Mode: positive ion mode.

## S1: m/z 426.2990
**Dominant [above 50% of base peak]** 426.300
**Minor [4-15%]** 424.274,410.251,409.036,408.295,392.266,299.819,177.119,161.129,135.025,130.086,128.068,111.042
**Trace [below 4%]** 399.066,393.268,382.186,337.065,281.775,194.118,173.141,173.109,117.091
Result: Ion formula probably C27H40NO3+. Eluted at 3.9 min.

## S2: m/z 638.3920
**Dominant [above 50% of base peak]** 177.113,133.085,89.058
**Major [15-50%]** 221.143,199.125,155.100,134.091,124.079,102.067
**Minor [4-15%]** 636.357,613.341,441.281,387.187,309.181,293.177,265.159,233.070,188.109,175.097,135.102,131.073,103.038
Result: Ion formula probably C27H60NO15+. This scan alone may not settle the call. Eluted at 4.0 min.
Peaks: 309.181 = C21H25O2+; 265.159 = C19H21O+; 133.085 = C6H13O3+; 103.038 = C4H7O3+; 89.058 = C4H9O2+

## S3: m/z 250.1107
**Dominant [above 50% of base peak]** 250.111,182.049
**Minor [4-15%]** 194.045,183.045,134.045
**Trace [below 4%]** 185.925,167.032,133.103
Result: Mass differences fit C5H8 to 182.049. No confident formula. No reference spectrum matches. Eluted at 4.0 min.

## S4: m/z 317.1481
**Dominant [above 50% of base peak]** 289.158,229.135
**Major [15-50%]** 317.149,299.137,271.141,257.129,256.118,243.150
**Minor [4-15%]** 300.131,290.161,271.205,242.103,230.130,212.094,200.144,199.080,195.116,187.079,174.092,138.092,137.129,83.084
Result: Likely formula C17H20N2O4 ([M+H]+, ion C17H21N2O4+). Eluted at 4.0 min.

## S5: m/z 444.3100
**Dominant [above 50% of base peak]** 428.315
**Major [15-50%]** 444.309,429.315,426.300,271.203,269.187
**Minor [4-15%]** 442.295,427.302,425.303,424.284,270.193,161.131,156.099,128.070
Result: Ion formula C27H42NO4+; adduct and structure open. Eluted at 4.0 min.

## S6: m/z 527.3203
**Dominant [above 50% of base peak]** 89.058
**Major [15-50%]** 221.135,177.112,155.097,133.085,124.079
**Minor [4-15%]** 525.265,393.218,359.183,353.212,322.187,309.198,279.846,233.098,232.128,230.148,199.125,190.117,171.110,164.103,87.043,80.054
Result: Ion formula probably C28H47O9+. Eluted at 4.0 min.
Peaks: 353.212 = C16H33O8+; 221.135 = C10H21O5+; 133.085 = C6H13O3+; 89.058 = C4H9O2+; 87.043 = C4H7O2+

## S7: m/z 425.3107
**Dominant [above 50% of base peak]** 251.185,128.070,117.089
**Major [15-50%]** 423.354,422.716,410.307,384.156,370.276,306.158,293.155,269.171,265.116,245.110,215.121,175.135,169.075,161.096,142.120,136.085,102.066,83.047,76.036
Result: Ion formula probably C21H45O8+. This scan alone may not settle the call. Some main peaks are unassigned, so the spectrum may be mixed. Eluted at 4.0 min.

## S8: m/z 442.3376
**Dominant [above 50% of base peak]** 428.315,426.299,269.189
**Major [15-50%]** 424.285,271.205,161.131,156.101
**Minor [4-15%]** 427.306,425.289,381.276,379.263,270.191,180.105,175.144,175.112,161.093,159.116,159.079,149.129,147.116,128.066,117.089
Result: Ion formula probably C21H48NO8+. This scan alone may not settle the call. Some main peaks are unassigned, so the spectrum may be mixed. Eluted at 4.0 min.

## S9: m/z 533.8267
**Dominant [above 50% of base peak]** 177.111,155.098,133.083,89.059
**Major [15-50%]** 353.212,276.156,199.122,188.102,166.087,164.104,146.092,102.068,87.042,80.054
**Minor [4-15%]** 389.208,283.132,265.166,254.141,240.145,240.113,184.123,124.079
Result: Small ions: 89.059 C4H9O2+, 87.042 C4H7O2+. Often a marker: 89.059 (polyethylene glycol unit); isomers are possible. No confident formula. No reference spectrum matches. Eluted at 4.0 min.

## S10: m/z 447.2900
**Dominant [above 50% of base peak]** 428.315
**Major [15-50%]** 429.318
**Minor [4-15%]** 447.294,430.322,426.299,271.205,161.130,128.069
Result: Ion formula probably C21H44NaO8+. Another ion of the same compound would help confirm this. Some main peaks are unassigned, so the spectrum may be mixed. Eluted at 4.0 min.

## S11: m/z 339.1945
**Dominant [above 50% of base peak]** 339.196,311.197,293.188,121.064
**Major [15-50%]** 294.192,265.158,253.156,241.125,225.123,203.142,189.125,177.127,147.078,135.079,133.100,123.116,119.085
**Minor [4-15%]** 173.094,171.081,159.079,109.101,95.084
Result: Mass differences fit CO to 311.197, CH2O2 to 293.188. Small ions: 133.100 C10H13+, 123.116 C9H15+, 119.085 C9H11+, 109.101 C8H13+, 95.084 C7H11+. No confident formula. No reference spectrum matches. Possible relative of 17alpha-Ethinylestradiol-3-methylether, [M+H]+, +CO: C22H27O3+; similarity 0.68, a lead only. Eluted at 4.1 min.

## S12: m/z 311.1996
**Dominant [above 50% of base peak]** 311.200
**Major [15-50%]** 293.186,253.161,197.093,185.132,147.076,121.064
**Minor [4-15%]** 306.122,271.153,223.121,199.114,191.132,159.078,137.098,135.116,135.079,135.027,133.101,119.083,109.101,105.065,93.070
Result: Ion formula C21H27O2+; adduct and structure open. May be an in-source fragment. Eluted at 4.1 min.

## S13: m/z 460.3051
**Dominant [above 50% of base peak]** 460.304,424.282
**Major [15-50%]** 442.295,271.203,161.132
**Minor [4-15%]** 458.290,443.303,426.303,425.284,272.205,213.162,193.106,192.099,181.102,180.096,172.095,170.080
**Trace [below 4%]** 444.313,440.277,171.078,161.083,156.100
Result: Ion formula probably C27H42NO5+. Eluted at 4.1 min.
Peaks: 460.304 = C27H42NO5+ precursor; 424.282 = C27H38NO3+; 271.203 = C19H27O+; 213.162 = C16H21+; 193.106 = C8H17O5+; 172.095 = C8H14NO3+; 171.078 = C12H11O+; 170.080 = C8H12NO3+; 161.132 = C12H17+; 156.100 = C8H14NO2+

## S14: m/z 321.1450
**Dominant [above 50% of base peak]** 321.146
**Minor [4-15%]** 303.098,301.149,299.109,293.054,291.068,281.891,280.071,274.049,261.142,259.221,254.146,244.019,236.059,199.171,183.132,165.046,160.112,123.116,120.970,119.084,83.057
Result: Ion formula C19H22NaO3+; adduct and structure open. Another ion of the same compound would help confirm this. Eluted at 4.1 min.

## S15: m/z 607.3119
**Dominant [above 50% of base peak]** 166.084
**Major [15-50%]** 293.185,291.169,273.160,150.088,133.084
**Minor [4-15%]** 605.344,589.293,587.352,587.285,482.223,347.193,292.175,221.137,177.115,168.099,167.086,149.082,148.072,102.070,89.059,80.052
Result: Ion formula probably C33H43N4O7+. This scan alone may not settle the call. Eluted at 4.2 min.
Peaks: 589.293 = C33H41N4O6+; 482.223 = C26H32N3O6+; 347.193 = C19H27N2O4+; 293.185 = C16H25N2O3+; 291.169 = C16H23N2O3+; 273.160 = C21H21+; 166.084 = C9H12NO2+

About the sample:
Organism: Homo sapiens
MS platform: maXis impact HD
Study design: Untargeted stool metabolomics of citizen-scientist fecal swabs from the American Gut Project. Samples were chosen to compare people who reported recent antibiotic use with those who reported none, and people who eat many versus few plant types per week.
Material: stool (fecal swab)
Extract: 90% ethanol-water
Method: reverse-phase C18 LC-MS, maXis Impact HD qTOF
Study: American Gut Phase 1 - Metabolomics
Repository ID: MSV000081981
